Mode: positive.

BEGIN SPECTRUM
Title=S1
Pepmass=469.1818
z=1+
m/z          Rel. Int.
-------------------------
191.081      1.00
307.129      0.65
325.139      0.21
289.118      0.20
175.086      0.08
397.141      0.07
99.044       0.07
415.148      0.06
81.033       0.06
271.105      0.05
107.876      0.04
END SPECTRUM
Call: Ion formula probably C21H29N2O10+. Retention time: 9.1 min.

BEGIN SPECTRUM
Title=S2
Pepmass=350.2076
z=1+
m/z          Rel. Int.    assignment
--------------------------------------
86.096       1.00         C5H12N+
157.133      0.73         C8H17N2O+ (C10H11NO3 lost)
120.080      0.22         C8H10N+
166.086      0.10         C9H12NO2+ (C9H16N2O2 lost)
348.010      0.02
END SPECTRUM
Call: [M+H]+ of C18H27N3O4; probably Ile-Ala-Phe, CCC(C)C(N)C(=O)NC(C)C(=O)NC(Cc1ccccc1)C(=O)O or a near isomer. Class: Polypeptides. (p = 0.71). Retention time: 9.1 min.
Structure candidates for C18H27N3O4 [M+H]+, most likely first: Ile-Ala-Phe, CCC(C)C(N)C(=O)NC(C)C(=O)NC(Cc1ccccc1)C(=O)O: 0.71; Leu-Ala-Phe, CC(C)CC(N)C(=O)NC(C)C(=O)NC(Cc1ccccc1)C(=O)O: 0.06; other: 0.23

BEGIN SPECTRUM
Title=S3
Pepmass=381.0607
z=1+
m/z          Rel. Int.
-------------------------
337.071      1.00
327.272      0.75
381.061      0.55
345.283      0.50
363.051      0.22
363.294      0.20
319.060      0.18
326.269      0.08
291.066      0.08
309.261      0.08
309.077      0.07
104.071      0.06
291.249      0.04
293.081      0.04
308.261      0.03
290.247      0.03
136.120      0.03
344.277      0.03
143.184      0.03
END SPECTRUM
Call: Mass differences fit CO2 to 337.071. Low-mass fragments fit 104.071 C4H10NO2+. Retention time: 9.0 min.

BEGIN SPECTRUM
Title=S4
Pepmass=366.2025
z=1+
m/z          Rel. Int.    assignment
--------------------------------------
207.113      1.00         C11H15N2O2+ (C7H13NO3 lost)
120.080      0.67         C8H10N+
162.091      0.37         C10H12NO+
144.080      0.13         C10H10N+
277.053      0.12
87.055       0.10         C3H7N2O+
86.096       0.05         C5H12N+
207.135      0.05
199.020      0.03
207.089      0.02
295.869      0.02
284.165      0.02
348.878      0.02
END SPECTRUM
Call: C18H28N3O5+; most likely C18H27N3O5 as [M+H]+. No structure assigned. Class: Polypeptides. (p = 0.98). Retention time: 9.1 min.
Structure candidates for C18H27N3O5 [M+H]+, most likely first: Ser-Phe-Leu, CC(C)CC(NC(=O)C(Cc1ccccc1)NC(=O)C(N)CO)C(=O)O: 0.23; Ser-Phe-Ile, CCC(C)C(NC(=O)C(Cc1ccccc1)NC(=O)C(N)CO)C(=O)O: 0.15; other: 0.62

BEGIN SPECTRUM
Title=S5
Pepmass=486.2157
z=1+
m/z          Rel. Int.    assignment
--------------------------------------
333.152      1.00         C19H25O3S+ (C4H11NO5 lost)
379.157      0.54         C20H27O5S+ (C3H9NO3 lost)
450.194      0.16         C23H32NO6S+ (2 H2O lost)
361.146      0.15         C20H25O4S+ (C3H11NO4 lost)
422.199      0.11         C22H32NO5S+ (CH2O2 + H2O lost)
287.147      0.09
301.179      0.07         C19H25O3+ (C4H11NO5S lost)
255.175      0.07
404.189      0.07
315.141      0.07
283.168      0.07         C19H23O2+
376.193      0.05         C21H30NO3S+ (C2H6O5 lost)
358.184      0.05         C17H28NO7+ (C6H8OS lost)
239.178      0.04         C18H23+
257.189      0.03
386.175      0.02
END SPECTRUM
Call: Ion formula probably C23H36NO8S+. (p = 0.51). Retention time: 9.1 min.

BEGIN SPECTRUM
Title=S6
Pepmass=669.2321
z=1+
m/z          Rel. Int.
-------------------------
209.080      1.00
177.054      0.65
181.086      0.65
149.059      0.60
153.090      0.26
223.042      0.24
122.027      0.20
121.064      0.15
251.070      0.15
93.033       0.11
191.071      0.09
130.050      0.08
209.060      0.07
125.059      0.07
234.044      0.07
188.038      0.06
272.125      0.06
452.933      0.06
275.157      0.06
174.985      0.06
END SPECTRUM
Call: Low-mass fragments fit 125.059 C7H9O2+, 121.064 C8H9O+, 93.033 C6H5O+. Retention time: 9.0 min.

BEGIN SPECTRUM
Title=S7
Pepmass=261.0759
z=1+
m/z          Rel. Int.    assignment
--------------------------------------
153.018      1.00         C7H5O4+ (C7H8O lost)
135.044      0.37         C8H7O2+ (C6H6O3 lost)
200.048      0.05
129.847      0.04
END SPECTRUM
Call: C14H13O5+; most likely C14H12O5 as [M+H]+. No structure assigned. (p = 0.80). Retention time: 9.0 min.
Structure candidates for C14H12O5 [M+H]+, most likely first: (3-methoxyphenyl)-(2,4,6-trihydroxyphenyl)methanone, COc1cccc(C(=O)c2c(O)cc(O)cc2O)c1: 0.37; (4-methoxyphenyl)-(2,4,6-trihydroxyphenyl)methanone, COc1ccc(C(=O)c2c(O)cc(O)cc2O)cc1: 0.06; other: 0.57

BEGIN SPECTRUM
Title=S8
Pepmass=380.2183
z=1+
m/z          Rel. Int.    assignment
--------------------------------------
221.128      1.00         C12H17N2O2+ (C7H13NO3 lost)
120.080      0.68         C8H10N+
176.107      0.25         C11H14NO+
101.070      0.21         C4H9N2O+
177.102      0.15         C10H13N2O+
158.096      0.08         C11H12N+
344.280      0.05
84.044       0.04
160.112      0.04
326.267      0.03
160.075      0.03
203.117      0.03
279.170      0.02
221.103      0.02
256.835      0.02
END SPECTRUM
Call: [M+H]+ of C19H29N3O5; a weak lead is Thr-Phe-Leu, CC(C)CC(NC(=O)C(Cc1ccccc1)NC(=O)C(N)C(C)O)C(=O)O or something close to it. Class: Polypeptides. (p = 0.51). Retention time: 9.1 min.
Structure candidates for C19H29N3O5 [M+H]+, most likely first: Thr-Phe-Leu, CC(C)CC(NC(=O)C(Cc1ccccc1)NC(=O)C(N)C(C)O)C(=O)O: 0.22; Thr-Phe-Ile, CCC(C)C(NC(=O)C(Cc1ccccc1)NC(=O)C(N)C(C)O)C(=O)O: 0.09; other: 0.69

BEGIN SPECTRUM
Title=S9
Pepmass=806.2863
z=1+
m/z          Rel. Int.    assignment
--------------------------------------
206.057      1.00         C11H10O4+•
205.049      0.84         C11H9O4+
176.047      0.77         C10H8O3+•
207.065      0.46         C11H11O4+
223.060      0.39         C11H11O5+
191.070      0.35         C11H11O3+
177.055      0.34         C10H9O3+
367.102      0.28         C17H19O9+
188.047      0.19         C11H8O3+•
385.127      0.18         C21H21O7+
210.088      0.17         C11H14O4+•
151.039      0.17         C8H7O3+
209.081      0.15         C11H13O4+
163.039      0.14         C9H7O3+
149.059      0.12         C9H9O2+
350.099      0.11         C17H18O8+•
167.070      0.11         C9H11O3+
155.070      0.10         C8H11O3+
179.070      0.10         C10H11O3+
368.110      0.10
224.067      0.09
182.094      0.09
181.086      0.09         C10H13O3+
345.098      0.08
130.041      0.07
195.066      0.06
175.039      0.06         C10H7O3+
332.089      0.06
168.041      0.05
205.028      0.05
153.091      0.05         C9H13O2+
535.146      0.05
192.078      0.04
180.079      0.04
160.052      0.04
183.065      0.04
END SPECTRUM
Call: Ion formula probably C38H48NO18+. (p = 0.81). Retention time: 9.1 min.

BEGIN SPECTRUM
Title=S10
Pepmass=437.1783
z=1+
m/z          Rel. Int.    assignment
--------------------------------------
203.052      1.00         C6H12NaO6+
191.142      0.17         C13H19O+
173.132      0.13         C13H17+
139.038      0.12         C7H7O3+
407.171      0.08
393.187      0.07         C19H30NaO7+ (CO2 lost)
149.059      0.05         C9H9O2+
344.195      0.04
341.707      0.04
END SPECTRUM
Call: C20H30NaO9+; most likely C20H30O9 as [M+Na]+. No structure assigned. (p = 0.83). Retention time: 9.1 min.

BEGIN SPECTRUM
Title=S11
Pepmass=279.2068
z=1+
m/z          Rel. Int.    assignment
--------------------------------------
206.117      1.00         C12H16NO2+ (C4H11N lost)
123.116      0.44         C9H15+ (C7H12N2O2 lost)
140.070      0.14         C7H10NO2+ (C9H17N lost)
178.123      0.10         C11H16NO+ (C5H11NO lost)
279.208      0.09         C16H27N2O2+ (precursor)
81.070       0.05         C6H9+ (C10H18N2O2 lost)
219.081      0.03
161.095      0.03
121.100      0.02
248.782      0.02
END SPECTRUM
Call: C16H27N2O2+; most likely C16H26N2O2 as [M+H]+. No structure assigned. (p = 0.87). Retention time: 9.1 min.

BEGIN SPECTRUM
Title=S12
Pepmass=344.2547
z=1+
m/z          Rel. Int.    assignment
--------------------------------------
86.096       1.00         C5H12N+
185.165      0.48         C10H21N2O+ (C7H13NO3 lost)
182.052      0.07
181.049      0.06         C9H9O4+ (C8H25N3 lost)
303.721      0.05
137.097      0.04
268.267      0.04
202.176      0.04
135.115      0.04
END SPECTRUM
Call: Ion formula probably C17H34N3O4+. (p = 0.60). Retention time: 9.2 min.
Structure candidates for C17H33N3O4 [M+H]+, most likely first: Val-Ile-Ile, CCC(C)C(NC(=O)C(NC(=O)C(N)C(C)C)C(C)CC)C(=O)O: 0.09; Ile-Val-Leu, CCC(C)C(N)C(=O)NC(C(=O)NC(CC(C)C)C(=O)O)C(C)C: 0.04; Ile-Val-Ile, CCC(C)C(N)C(=O)NC(C(=O)NC(C(=O)O)C(C)CC)C(C)C: 0.04; other: 0.83

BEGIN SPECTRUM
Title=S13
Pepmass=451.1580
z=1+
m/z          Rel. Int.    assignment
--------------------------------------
289.104      1.00         C14H18NaO5+ (C6H10O5 lost)
245.114      0.40         C13H18NaO3+
451.162      0.08
147.116      0.08         C11H15+
123.116      0.07         C9H15+
289.069      0.07
165.126      0.07         C11H17O+
227.104      0.06         C13H16NaO2+
229.047      0.06
357.027      0.05
225.777      0.05
END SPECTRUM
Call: C20H28NaO10+; most likely C20H28O10 as [M+Na]+. No structure assigned. (p = 0.76). Retention time: 9.0 min.

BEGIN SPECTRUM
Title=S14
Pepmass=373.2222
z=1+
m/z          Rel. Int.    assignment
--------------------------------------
135.116      1.00         C10H15+
109.101      0.67         C8H13+
175.148      0.54         C13H19+ (C6H14O7 lost)
193.159      0.51         C13H21O+ (C6H12O6 lost)
119.085      0.23         C9H11+
133.101      0.20         C10H13+
137.096      0.19         C9H13O+
151.148      0.18         C11H19+
95.085       0.16         C7H11+
107.085      0.11         C8H11+
121.101      0.10         C9H13+
123.080      0.10         C8H11O+
151.112      0.10         C10H15O+
149.132      0.10         C11H17+
211.169      0.07         C13H23O2+ (C6H10O5 lost)
123.116      0.06         C9H15+
153.127      0.06         C10H17O+
165.164      0.05         C12H21+
109.064      0.05         C7H9O+
81.070       0.05         C6H9+
105.070      0.03
201.054      0.03
83.049       0.03
93.069       0.03
83.085       0.03
85.028       0.03
139.112      0.03
99.080       0.03
111.080      0.02
85.064       0.02
137.059      0.02
END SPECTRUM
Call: C19H33O7+; most likely C19H32O7 as [M+H]+. No structure assigned. Class: Fatty Acyls. (p = 0.97). Retention time: 9.0 min.
Structure candidates for C19H32O7 [M+H]+, most likely first: CC1=CC(=O)CC(C)(C)C1CCC(C)OC1OC(CO)C(O)C(O)C1O: 0.12; other: 0.88

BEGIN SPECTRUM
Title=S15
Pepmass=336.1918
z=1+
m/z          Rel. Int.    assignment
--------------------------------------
120.080      1.00         C8H10N+
177.101      0.27         C10H13N2O+ (C7H13NO3 lost)
86.096       0.11         C5H12N+
143.117      0.05         C7H15N2O+ (C10H11NO3 lost)
132.101      0.04
END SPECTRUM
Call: C17H26N3O4+; most likely C17H25N3O4 as [M+H]+. No structure assigned. (p = 1.00). Retention time: 9.2 min.
Structure candidates for C17H25N3O4 [M+H]+, most likely first: Gly-Phe-Leu, CC(C)CC(NC(=O)C(Cc1ccccc1)NC(=O)CN)C(=O)O: 0.20; Gly-Phe-Ile, CCC(C)C(NC(=O)C(Cc1ccccc1)NC(=O)CN)C(=O)O: 0.06; Phe-Gly-Leu, CC(C)CC(NC(=O)CNC(=O)C(N)Cc1ccccc1)C(=O)O: 0.03; other: 0.71

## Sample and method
Organism: Sorghum bicolor
MS platform: Orbitrap Fusion
Study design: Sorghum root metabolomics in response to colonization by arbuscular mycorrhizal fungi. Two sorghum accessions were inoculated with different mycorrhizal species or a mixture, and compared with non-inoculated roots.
Strain: accession PI56
Material: root
Method: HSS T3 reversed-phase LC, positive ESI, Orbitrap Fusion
Study: Sorghum Root Metabolomics
